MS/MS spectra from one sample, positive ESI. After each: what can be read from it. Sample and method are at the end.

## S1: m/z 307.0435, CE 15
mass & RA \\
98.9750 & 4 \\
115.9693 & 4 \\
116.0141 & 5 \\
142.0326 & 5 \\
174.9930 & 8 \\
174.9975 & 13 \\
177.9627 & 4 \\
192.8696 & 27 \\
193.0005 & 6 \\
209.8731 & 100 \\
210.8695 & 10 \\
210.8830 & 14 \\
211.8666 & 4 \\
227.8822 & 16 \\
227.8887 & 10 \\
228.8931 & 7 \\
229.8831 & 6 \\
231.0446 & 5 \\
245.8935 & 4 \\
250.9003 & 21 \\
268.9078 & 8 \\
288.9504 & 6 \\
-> Ion formula C10H12KN4O5+; adduct and structure open. This ion alone may not settle the call. Some main peaks are unassigned, so the spectrum may be mixed. RT = 1.6 min

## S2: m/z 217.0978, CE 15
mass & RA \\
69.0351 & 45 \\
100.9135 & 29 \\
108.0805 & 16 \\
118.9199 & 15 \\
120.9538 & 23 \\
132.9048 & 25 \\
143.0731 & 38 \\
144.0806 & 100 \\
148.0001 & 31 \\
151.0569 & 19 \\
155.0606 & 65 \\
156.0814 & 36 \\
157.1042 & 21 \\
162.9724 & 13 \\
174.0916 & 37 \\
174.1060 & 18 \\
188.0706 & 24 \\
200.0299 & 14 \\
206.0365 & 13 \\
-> No confident formula. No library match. RT = 2.4 min

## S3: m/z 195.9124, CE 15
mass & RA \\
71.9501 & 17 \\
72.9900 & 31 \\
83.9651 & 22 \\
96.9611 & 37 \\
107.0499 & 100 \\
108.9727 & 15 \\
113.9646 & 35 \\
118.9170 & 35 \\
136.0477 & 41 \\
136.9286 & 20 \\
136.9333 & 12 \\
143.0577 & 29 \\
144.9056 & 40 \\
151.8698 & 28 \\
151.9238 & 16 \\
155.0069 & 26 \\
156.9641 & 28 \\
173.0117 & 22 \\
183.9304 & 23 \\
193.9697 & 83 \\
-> Losses from the precursor: CO2 to 151.9238. No confident formula. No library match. RT = 1.8 min

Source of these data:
Acquired on: Waters SYNAPT G2-S
